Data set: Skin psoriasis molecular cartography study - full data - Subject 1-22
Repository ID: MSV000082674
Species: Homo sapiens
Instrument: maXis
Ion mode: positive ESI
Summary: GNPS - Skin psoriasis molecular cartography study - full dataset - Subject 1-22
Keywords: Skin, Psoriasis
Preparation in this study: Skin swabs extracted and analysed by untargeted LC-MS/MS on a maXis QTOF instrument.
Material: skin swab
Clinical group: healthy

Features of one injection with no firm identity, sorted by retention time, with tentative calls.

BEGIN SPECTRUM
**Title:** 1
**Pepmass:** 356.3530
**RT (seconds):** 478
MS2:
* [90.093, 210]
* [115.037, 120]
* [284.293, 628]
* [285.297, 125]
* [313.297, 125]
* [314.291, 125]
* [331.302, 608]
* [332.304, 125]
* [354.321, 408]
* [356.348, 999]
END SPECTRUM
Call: Ion formula probably C22H46NO2+.

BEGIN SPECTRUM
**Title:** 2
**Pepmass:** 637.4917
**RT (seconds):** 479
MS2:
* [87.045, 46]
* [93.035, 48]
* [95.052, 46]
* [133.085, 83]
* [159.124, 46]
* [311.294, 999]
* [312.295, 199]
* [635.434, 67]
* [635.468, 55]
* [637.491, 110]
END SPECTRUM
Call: Ion formula probably C34H69O10+. Another ion of the same compound would help confirm this.

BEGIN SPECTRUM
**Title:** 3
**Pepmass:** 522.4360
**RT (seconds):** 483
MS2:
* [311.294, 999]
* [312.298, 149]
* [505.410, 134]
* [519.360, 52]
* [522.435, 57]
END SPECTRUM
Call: Mass differences fit NH3 to 505.410. Ion formula C28H60NO7+; adduct and structure open. Some main peaks are unassigned, so the spectrum may be mixed.

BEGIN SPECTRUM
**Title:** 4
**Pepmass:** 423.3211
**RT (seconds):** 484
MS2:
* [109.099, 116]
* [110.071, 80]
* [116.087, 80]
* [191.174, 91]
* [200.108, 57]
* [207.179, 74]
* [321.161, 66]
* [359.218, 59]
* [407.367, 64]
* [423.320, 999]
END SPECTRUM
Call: Ion formula probably C27H44NaO2+. Another ion of the same compound would help confirm this.

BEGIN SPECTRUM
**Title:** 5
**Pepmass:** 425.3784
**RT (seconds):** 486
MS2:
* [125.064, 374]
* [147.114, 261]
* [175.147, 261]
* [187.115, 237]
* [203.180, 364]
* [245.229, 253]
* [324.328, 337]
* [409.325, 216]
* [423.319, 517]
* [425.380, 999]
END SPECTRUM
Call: Ion formula probably C30H49O+. A better scan would help confirm this. Some main peaks are unassigned, so the spectrum may be mixed.

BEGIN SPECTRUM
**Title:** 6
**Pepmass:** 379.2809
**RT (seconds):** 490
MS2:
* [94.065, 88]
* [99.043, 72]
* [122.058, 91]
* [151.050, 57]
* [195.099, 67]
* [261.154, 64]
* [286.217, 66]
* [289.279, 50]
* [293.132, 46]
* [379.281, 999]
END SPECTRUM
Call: Ion formula probably C21H40NaO4+. Another ion of the same compound would help confirm this.

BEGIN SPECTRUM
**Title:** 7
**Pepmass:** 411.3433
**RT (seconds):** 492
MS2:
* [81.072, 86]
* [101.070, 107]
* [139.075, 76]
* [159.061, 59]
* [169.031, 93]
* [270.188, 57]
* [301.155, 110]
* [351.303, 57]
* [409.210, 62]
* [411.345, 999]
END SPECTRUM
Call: Ion formula probably C23H48NaO4+. Another ion of the same compound would help confirm this.

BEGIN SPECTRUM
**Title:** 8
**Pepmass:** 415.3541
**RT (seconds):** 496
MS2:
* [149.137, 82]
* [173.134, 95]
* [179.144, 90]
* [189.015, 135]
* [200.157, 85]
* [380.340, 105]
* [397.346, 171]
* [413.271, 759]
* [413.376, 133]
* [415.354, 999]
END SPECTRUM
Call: No formula scored well. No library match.

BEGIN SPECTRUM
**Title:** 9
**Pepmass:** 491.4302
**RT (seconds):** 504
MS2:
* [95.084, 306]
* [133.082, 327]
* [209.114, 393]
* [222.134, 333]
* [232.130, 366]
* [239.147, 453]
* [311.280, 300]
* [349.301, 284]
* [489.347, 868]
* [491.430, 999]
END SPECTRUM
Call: Ion formula C28H59O6+; adduct and structure open. A better scan would help confirm this. Some main peaks are unassigned, so the spectrum may be mixed.

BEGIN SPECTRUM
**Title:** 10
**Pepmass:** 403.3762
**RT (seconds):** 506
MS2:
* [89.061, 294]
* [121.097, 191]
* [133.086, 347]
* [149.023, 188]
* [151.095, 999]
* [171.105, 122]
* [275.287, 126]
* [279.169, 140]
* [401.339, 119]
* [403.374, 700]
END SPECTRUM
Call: Ion formula probably C24H51O4+. Some main peaks are unassigned, so the spectrum may be mixed.

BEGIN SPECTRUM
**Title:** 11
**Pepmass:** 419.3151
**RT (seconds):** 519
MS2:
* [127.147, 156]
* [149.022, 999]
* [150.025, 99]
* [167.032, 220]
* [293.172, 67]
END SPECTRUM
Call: Peaks explained: 293.172 C17H25O4+, 167.032 C8H7O4+, 149.022 C8H5O3+, 127.147 C9H19+. [M+H]+ of C26H42O4; probably Diisononyl phthalate, CC(C)CCCCCCOC(=O)c1ccccc1C(=O)OCCCCCCC(C)C or a near isomer. Class: Benzene and substituted derivatives.
Possible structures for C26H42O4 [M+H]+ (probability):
  Diisononyl phthalate, CC(C)CCCCCCOC(=O)c1ccccc1C(=O)OCCCCCCC(C)C: 0.79
  Di(2,6-dimethyl-4-heptyl) phthalate, CC(C)CC(CC(C)C)OC(=O)c1ccccc1C(=O)OC(CC(C)C)CC(C)C: 0.05
  Bis(3,5,5-trimethylhexyl) phthalate, CC(CCOC(=O)c1ccccc1C(=O)OCCC(C)CC(C)(C)C)CC(C)(C)C: 0.04
  other: 0.12

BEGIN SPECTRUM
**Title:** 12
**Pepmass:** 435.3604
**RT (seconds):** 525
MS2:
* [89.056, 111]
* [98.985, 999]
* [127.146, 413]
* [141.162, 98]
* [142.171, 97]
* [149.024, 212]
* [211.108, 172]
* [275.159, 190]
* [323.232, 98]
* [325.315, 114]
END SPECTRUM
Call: Peaks explained: 211.108 C8H20O4P+, 98.985 H4O4P+. Tentatively Tris(2-ethylhexyl)phosphate, CCCCC(CC)COP(=O)(OCC(CC)CCCC)OCC(CC)CCCC or a related isomer (C24H51O4P, [M+H]+). Class: Organic phosphoric acids and derivatives.
Possible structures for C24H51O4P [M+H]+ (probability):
  Tris(2-ethylhexyl)phosphate, CCCCC(CC)COP(=O)(OCC(CC)CCCC)OCC(CC)CCCC: 0.39
  other: 0.61

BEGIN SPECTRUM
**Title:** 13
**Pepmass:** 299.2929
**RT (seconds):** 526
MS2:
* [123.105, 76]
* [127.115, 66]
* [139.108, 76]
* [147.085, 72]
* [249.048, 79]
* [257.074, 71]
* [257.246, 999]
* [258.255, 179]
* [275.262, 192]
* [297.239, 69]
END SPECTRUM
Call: Mass differences fit C3H6 to 257.246. Ion formula probably C19H39O2+. A better scan would help confirm this.
Possible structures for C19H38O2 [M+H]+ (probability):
  Isopropyl palmitate, CCCCCCCCCCCCCCCC(=O)OC(C)C: 0.12
  other: 0.88

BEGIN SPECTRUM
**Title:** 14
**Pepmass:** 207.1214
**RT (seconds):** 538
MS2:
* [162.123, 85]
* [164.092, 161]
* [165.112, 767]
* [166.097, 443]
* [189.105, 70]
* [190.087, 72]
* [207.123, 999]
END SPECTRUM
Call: Mass differences fit C2H2O to 165.112. Fragments with one fitting formula: 162.123 C6H16N3O2+. No formula scored well. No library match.

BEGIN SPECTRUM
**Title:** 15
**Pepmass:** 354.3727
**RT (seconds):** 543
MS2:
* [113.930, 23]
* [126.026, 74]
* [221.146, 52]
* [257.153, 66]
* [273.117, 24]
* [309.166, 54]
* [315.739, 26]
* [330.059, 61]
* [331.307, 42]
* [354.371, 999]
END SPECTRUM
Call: Ion formula probably C23H48NO+. A better scan would help confirm this.

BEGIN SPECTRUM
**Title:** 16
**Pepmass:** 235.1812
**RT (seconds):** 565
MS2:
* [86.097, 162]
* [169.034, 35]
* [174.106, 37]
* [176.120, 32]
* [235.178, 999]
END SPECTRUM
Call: Likely formula C14H22N2O ([M+H]+, ion C14H23N2O+).

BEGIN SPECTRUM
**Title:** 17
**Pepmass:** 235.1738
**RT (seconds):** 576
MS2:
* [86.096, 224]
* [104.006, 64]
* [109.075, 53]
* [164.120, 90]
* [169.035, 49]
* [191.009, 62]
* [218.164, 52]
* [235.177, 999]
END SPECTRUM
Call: Fragments with one fitting formula: 86.096 C5H12N+. Commonly read as 86.096 (leucine or isoleucine immonium), though other structures fit. No formula scored well. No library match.
